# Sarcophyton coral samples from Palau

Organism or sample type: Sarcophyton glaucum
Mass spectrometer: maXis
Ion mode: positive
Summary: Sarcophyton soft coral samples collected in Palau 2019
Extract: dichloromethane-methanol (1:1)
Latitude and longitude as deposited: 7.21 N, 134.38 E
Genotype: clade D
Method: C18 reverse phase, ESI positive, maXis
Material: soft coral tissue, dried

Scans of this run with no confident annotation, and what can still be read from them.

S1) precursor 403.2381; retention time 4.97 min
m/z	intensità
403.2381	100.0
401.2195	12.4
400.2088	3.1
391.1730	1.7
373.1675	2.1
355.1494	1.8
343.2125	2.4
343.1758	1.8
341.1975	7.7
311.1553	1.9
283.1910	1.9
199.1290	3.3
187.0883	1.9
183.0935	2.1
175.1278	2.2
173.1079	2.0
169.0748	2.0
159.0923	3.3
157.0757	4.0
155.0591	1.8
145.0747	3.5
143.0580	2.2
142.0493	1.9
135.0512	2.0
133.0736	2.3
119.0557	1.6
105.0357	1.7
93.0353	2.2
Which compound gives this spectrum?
Small ions: 157.0757 C10H9N2+, 142.0493 C6H8NO3+. Formula: undetermined. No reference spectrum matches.

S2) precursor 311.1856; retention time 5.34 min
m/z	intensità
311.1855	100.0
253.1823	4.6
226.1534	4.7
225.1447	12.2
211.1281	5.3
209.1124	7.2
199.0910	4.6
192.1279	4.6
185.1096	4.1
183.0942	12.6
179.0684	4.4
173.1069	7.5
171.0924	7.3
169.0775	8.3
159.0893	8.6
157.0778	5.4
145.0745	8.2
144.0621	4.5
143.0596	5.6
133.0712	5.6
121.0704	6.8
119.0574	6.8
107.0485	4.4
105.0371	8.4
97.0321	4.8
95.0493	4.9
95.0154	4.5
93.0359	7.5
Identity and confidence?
Small ions: 95.0493 C6H7O+. Formula: undetermined. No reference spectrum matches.

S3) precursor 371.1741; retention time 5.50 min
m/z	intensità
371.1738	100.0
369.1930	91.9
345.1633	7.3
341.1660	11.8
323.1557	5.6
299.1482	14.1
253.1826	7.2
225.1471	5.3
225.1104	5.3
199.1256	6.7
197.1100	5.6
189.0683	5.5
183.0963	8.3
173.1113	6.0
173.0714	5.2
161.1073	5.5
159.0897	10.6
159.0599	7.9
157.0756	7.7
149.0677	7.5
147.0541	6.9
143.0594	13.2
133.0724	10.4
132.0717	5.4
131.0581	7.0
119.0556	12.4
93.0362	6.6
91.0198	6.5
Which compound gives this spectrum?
Small ions: 161.1073 C10H13N2+, 157.0756 C10H9N2+. Formula: undetermined. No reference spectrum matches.

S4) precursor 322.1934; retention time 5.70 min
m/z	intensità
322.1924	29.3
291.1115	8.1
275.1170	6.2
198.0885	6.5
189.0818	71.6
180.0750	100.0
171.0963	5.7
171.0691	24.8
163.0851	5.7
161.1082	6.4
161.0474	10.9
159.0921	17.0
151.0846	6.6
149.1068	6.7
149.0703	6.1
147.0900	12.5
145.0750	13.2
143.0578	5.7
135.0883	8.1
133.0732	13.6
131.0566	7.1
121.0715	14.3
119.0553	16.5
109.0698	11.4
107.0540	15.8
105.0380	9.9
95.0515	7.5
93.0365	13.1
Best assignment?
Small ions: 149.1068 C9H13N2+. Formula: undetermined. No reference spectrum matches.

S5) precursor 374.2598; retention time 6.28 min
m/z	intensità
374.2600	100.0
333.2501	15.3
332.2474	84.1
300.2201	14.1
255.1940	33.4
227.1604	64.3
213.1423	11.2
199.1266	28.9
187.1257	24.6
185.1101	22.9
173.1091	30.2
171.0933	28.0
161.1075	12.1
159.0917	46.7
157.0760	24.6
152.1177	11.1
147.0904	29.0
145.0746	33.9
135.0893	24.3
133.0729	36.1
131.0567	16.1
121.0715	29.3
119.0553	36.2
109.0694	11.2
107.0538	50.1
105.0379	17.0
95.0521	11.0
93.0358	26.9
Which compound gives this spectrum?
Precursor loses C2H2O to 332.2474. Small ions: 161.1075 C10H13N2+, 157.0760 C10H9N2+, 152.1177 C8H14N3+. Formula: undetermined. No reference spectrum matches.

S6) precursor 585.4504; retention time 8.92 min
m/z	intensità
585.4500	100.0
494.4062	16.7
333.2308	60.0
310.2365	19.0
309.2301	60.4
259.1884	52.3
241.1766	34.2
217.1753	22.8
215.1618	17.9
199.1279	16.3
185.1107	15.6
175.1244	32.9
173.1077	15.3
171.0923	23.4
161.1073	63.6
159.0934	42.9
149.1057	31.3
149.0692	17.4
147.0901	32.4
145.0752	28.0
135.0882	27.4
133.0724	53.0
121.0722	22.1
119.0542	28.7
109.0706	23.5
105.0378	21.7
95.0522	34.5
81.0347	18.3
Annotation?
Small ions: 171.0923 C11H11N2+, 161.1073 C10H13N2+. Formula: undetermined. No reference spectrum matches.

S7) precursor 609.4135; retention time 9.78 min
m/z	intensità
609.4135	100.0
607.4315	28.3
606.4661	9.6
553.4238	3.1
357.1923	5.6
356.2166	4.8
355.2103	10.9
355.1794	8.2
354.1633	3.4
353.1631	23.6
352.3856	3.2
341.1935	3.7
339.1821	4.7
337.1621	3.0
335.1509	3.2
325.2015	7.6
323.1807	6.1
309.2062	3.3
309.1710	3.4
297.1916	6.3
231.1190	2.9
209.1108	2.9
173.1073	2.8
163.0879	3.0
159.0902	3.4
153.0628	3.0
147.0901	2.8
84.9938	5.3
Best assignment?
Formula: undetermined. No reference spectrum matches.

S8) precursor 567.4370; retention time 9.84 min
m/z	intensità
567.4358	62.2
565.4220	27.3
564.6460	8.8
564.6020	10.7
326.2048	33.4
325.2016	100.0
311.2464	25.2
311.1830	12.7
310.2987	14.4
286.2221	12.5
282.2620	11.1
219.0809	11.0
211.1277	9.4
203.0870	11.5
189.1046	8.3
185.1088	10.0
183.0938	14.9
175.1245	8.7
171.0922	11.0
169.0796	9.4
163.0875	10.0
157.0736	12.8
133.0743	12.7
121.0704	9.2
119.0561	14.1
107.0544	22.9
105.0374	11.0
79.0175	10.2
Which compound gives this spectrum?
Small ions: 171.0922 C11H11N2+, 79.0175 C5H3O+. Formula: undetermined. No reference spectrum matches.

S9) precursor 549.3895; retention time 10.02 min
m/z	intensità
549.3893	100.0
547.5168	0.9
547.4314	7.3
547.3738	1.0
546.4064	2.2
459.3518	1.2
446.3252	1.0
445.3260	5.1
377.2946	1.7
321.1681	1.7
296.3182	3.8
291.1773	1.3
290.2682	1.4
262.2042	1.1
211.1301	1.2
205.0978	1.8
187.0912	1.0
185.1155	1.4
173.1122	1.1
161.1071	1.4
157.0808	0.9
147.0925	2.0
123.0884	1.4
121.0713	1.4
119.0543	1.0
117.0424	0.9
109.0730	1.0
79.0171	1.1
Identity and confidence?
Small ions: 161.1071 C10H13N2+. Formula: undetermined. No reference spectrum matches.

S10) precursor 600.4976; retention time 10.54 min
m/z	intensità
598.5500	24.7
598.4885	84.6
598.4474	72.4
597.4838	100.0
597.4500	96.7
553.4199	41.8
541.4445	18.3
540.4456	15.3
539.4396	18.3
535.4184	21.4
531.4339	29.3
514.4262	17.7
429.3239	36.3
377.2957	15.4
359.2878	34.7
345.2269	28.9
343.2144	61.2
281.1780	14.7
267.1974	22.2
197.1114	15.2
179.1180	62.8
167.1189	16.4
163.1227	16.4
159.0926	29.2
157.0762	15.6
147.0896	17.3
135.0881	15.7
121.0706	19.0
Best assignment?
Small ions: 163.1227 C10H15N2+, 157.0762 C10H9N2+. Formula: undetermined. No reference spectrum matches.

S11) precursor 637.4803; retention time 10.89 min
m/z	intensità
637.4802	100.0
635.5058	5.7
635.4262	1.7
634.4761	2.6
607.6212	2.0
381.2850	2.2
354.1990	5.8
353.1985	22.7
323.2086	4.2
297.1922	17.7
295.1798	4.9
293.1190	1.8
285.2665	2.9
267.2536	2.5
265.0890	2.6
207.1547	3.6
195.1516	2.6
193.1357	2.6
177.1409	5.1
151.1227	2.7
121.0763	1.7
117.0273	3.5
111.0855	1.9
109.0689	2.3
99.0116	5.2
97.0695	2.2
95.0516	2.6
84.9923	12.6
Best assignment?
Small ions: 151.1227 C9H15N2+. Formula: undetermined. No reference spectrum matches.

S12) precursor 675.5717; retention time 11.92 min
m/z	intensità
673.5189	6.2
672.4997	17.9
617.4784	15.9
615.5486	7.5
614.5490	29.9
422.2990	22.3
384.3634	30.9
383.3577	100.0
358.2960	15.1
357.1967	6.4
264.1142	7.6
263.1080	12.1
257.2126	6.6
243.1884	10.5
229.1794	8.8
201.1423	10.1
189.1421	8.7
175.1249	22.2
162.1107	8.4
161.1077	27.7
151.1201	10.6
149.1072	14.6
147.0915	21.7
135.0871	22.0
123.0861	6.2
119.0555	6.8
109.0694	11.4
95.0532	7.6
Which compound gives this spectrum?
Small ions: 161.1077 C10H13N2+, 149.1072 C9H13N2+. Formula: undetermined. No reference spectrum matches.
